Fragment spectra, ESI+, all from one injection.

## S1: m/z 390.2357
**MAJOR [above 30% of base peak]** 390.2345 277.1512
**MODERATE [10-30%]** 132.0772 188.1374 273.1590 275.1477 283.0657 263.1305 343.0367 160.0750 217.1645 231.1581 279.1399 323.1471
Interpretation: Tentative composition C21H32N3O4+. A better scan would help confirm this. Estimated probability 0.76. RT 227 s.
Fragment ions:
- 132.0772 C4H10N3O2+
- 160.0750 C10H10NO+
- 188.1374 C8H18N3O2+
- 231.1581 C12H23O4+
- 273.1590 C16H21N2O2+
- 277.1512 C15H21N2O3+
- 279.1399 C19H19O2+
- 390.2345 C21H32N3O4+ precursor

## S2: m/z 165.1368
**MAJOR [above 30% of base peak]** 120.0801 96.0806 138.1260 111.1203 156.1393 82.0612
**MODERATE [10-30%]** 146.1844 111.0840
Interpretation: Tentative formulas, best first: C10H17N2+ (47% of fragment height). Precursor loses HCN to 138.1260, C2H7N to 120.0801. RT 258 s.

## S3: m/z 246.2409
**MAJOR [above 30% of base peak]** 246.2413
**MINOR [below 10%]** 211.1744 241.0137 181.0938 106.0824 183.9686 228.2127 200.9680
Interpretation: Tentative composition C14H32NO2+. A better scan would help confirm this. RT 242 s.

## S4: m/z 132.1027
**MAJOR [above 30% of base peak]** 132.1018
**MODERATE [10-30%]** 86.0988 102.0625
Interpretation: Ion formula C6H14NO2+; adduct and structure open. A better scan would help confirm this. RT 240 s.

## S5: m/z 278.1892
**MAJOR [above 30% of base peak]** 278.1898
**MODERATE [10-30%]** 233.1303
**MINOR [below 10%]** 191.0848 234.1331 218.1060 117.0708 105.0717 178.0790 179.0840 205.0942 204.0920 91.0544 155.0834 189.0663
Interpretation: Ion formula C20H24N+; adduct and structure open. A better scan would help confirm this. Estimated probability 0.96. RT 248 s.
Fragment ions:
- 91.0544 C7H7+
- 117.0708 C9H9+
- 155.0834 C12H11+
- 179.0840 C14H11+ (loss of C6H13N)
- 191.0848 C15H11+ (loss of C5H13N)
- 233.1303 C18H17+ (loss of C2H7N)
- 278.1898 C20H24N+ precursor

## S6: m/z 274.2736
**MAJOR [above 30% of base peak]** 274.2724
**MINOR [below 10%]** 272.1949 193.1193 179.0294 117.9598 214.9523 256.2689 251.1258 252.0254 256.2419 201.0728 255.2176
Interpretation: Tentative composition C16H36NO2+. A better scan would help confirm this. RT 284 s.

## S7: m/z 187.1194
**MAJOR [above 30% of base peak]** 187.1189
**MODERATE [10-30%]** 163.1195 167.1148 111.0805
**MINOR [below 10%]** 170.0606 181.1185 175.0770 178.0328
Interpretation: Tentative composition C10H16N2Na+. Another ion of the same compound would help confirm this. RT 258 s.

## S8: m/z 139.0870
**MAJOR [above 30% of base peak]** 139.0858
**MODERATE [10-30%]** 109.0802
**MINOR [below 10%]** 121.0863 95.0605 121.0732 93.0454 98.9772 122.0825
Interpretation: Ion C7H11N2O+, likely [M+H]+ of C7H10N2O; structure open. RT 288 s.

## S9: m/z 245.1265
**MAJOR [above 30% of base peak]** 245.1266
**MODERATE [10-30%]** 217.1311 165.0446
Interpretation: [M+H]+ of C14H16N2O2; a weak lead is cyclo(L-Phe-D-Pro), O=C1NC(Cc2ccccc2)C(=O)N2CCCC12 or something close to it. A better scan would help confirm this. Estimated probability 0.55. RT 288 s.
Fragment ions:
- 217.1311 C13H17N2O+ (loss of CO)
- 245.1266 C14H17N2O2+ precursor
Structure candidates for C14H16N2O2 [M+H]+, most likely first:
- cyclo(L-Phe-D-Pro), O=C1NC(Cc2ccccc2)C(=O)N2CCCC12, p=55%
- not listed, p=45%

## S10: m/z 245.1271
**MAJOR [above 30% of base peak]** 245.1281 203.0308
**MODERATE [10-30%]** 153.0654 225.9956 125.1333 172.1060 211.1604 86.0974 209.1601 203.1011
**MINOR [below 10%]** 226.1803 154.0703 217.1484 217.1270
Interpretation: Ion formula C14H17N2O2+; adduct and structure open. A better scan would help confirm this. RT 254 s.

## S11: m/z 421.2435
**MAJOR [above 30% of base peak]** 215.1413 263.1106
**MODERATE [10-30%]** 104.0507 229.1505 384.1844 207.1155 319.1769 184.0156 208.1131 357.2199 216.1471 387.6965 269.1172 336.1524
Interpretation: Ion C21H33N4O5+, likely [M+H]+ of C21H32N4O5; structure open. Class: Carboxylic acids and derivatives. A better scan would help confirm this. Estimated probability 0.78. RT 220 s.
Fragment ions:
- 104.0507 C7H6N+
- 207.1155 C16H15+
- 208.1131 C15H14N+
- 263.1106 C12H15N4O3+
- 319.1769 C16H23N4O3+
- 336.1524 C16H22N3O5+ (loss of C5H11N)

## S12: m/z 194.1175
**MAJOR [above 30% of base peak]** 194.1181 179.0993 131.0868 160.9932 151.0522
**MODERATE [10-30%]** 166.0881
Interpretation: Tentative composition C11H16NO2+. RT 297 s.

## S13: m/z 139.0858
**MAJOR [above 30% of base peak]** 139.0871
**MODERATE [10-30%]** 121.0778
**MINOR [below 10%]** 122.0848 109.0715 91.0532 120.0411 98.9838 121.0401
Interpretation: Ion formula C7H11N2O+; adduct and structure open. A better scan would help confirm this. RT 217 s.

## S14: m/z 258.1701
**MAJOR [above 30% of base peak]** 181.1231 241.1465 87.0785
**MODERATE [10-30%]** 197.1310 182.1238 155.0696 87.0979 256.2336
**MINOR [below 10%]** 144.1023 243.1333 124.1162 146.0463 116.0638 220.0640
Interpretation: Tentative composition C13H24NO4+. Estimated probability 0.56. RT 297 s.
Fragment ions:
- 87.0785 C5H11O+
- 144.1023 C7H14NO2+
- 146.0463 C5H8NO4+
- 155.0696 C8H11O3+
- 181.1231 C11H17O2+ (loss of C2H7NO2)

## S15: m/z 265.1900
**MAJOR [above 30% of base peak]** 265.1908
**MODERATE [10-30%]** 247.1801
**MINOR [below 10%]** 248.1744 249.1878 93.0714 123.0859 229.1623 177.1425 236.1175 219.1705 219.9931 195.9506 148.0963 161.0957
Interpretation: Tentative composition C15H25N2O2+. RT 261 s.

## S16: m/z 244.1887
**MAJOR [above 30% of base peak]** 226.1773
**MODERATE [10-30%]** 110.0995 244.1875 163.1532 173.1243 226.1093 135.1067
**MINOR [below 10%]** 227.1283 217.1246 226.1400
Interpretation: Ion C13H26NO3+, likely [M+H]+ of C13H25NO3; structure open. A better scan would help confirm this. Estimated probability 0.91. RT 247 s.
Fragment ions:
- 226.1773 C13H24NO2+ (loss of H2O)
- 244.1875 C13H26NO3+ precursor

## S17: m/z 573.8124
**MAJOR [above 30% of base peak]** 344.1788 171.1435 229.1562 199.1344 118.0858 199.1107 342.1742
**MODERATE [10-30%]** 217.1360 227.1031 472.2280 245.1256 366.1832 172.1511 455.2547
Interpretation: Fragments with one fitting formula: 118.0858 C5H12NO2+. RT 216 s.

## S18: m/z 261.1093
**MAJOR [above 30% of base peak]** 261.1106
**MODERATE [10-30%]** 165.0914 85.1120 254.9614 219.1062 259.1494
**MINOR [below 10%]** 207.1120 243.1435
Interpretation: Ion formula C13H18NaO4+; adduct and structure open. Another ion of the same compound would help confirm this. RT 244 s.

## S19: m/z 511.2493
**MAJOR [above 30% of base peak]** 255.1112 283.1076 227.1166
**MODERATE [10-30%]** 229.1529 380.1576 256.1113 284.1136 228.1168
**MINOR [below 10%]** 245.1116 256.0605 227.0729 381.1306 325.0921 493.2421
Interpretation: Tentative composition C27H35N4O6+. Estimated probability 0.64. RT 233 s.
Fragment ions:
- 227.1166 C14H15N2O+
- 228.1168 C6H18N3O6+
- 229.1529 C11H21N2O3+
- 245.1116 C10H17N2O5+
- 256.0605 C14H10NO4+
- 256.1113 C19H14N+
- 283.1076 C16H15N2O3+
- 380.1576 C21H22N3O4+
- 381.1306 C22H21O6+

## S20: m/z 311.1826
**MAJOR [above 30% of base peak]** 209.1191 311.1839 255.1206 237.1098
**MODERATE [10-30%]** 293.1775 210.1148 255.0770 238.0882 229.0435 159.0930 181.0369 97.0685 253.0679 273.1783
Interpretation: Ion C17H27O5+, likely [M+H]+ of C17H26O5; structure open. A better scan would help confirm this. Estimated probability 0.76. RT 292 s.
Fragment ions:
- 209.1191 C12H17O3+
- 237.1098 C13H17O4+ (loss of C4H10O)
- 255.1206 C13H19O5+ (loss of C4H8)
- 293.1775 C17H25O4+ (loss of H2O)
- 311.1839 C17H27O5+ precursor

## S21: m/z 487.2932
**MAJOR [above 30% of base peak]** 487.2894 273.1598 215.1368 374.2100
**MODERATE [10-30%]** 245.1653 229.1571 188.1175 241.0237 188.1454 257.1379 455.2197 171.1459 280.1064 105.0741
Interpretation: Ion C26H39N4O5+, likely [M+H]+ of C26H38N4O5; structure open. A better scan would help confirm this. Estimated probability 0.71. RT 225 s.
Fragment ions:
- 188.1175 C11H14N3+
- 215.1368 C10H19N2O3+
- 229.1571 C16H21O+
- 245.1653 C15H21N2O+
- 273.1598 C16H21N2O2+
- 487.2894 C26H39N4O5+ precursor

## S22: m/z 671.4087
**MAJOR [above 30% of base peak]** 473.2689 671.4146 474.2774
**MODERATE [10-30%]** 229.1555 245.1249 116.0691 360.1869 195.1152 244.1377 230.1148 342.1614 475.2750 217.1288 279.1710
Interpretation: [M+H]+ of C35H54N6O7; a weak lead is CC(C)CC(NC(=O)C(Cc1ccccc1)NC(=O)C1CCCN1C(=O)C1CCCN1C(=O)C(NC(=O)C(N)C(C)C)C(C)C)C(=O)O or something close to it. Class: Polypeptides. A better scan would help confirm this. Estimated probability 0.52. RT 217 s.
Fragment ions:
- 195.1152 C15H15+
- 217.1288 C8H17N4O3+
- 229.1555 C11H21N2O3+
- 244.1377 C9H18N5O3+
- 245.1249 C9H17N4O4+
- 360.1869 C14H26N5O6+
- 671.4146 C35H55N6O7+ precursor
Structure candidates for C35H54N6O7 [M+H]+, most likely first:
- CC(C)CC(NC(=O)C(Cc1ccccc1)NC(=O)C1CCCN1C(=O)C1CCCN1C(=O)C(NC(=O)C(N)C(C)C)C(C)C)C(=O)O, p=52%
- CCC(C)C(NC(=O)C(Cc1ccccc1)NC(=O)C1CCCN1C(=O)C1CCCN1C(=O)C(NC(=O)C(N)C(C)C)C(C)C)C(=O)O (in silico), p=4%
- not listed, p=44%

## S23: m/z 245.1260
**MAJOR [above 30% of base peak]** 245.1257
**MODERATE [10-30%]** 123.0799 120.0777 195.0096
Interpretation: [M+H]+ of C14H16N2O2; a weak lead is cyclo(L-Phe-D-Pro), O=C1NC(Cc2ccccc2)C(=O)N2CCCC12 or something close to it. A better scan would help confirm this. Estimated probability 0.51. RT 218 s.
Fragment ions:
- 123.0799 C8H11O+
- 245.1257 C14H17N2O2+ precursor
Structure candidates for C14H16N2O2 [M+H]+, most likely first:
- cyclo(L-Phe-D-Pro), O=C1NC(Cc2ccccc2)C(=O)N2CCCC12, p=51%
- 3-benzyl-6-propan-2-ylidenepiperazine-2,5-dione, CC(C)=C1NC(=O)C(Cc2ccccc2)NC1=O, p=6%
- 7-benzyl-5,8-diazaspiro[3.5]nonane-6,9-dione, O=C1NC2(CCC2)C(=O)NC1Cc1ccccc1, p=3%
- not listed, p=40%

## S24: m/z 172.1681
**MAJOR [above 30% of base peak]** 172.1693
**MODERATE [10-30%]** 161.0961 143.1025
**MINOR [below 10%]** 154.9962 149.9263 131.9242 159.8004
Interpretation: Tentative composition C10H22NO+. A better scan would help confirm this. RT 288 s.

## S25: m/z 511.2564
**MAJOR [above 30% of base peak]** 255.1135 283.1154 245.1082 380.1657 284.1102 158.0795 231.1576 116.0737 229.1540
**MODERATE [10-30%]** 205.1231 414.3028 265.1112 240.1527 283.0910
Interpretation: Ion C27H35N4O6+, likely [M+H]+ of C27H34N4O6; structure open. A better scan would help confirm this. Estimated probability 0.89. RT 234 s.
Fragment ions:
- 205.1231 C13H17O2+
- 229.1540 C11H21N2O3+
- 240.1527 C8H22N3O5+
- 245.1082 C17H13N2+
- 265.1112 C8H17N4O6+
- 283.0910 C12H15N2O6+
- 284.1102 C13H18NO6+
- 380.1657 C26H22NO2+

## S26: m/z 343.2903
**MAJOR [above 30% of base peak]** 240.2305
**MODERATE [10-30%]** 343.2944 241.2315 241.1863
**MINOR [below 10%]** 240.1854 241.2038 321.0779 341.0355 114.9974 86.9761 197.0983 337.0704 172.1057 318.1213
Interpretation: Ion formula C19H39N2O3+; adduct and structure open. Class: Carboxylic acids and derivatives. A better scan would help confirm this. Estimated probability 0.97. RT 278 s.
Fragment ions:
- 240.2305 C15H30NO+
- 343.2944 C19H39N2O3+ precursor

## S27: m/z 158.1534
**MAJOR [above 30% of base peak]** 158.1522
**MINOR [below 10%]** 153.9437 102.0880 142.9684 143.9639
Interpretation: Tentative composition C9H20NO+. A better scan would help confirm this. RT 265 s.

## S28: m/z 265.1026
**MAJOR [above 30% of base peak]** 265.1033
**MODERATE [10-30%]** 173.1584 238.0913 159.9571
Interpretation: Tentative composition C12H18NaO5+. Another ion of the same compound would help confirm this. RT 275 s.

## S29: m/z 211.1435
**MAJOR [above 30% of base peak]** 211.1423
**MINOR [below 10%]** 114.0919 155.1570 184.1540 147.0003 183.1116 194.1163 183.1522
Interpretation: [M+H]+ of C11H18N2O2; a weak lead is Cyclo(proline-leucine), CC(C)CC1NC(=O)C2CCCN2C1=O or something close to it. RT 253 s.

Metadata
Mass spectrometer: maXis
Sample: run type: blank
Dataset: Staphylococcus healthy skin isolates
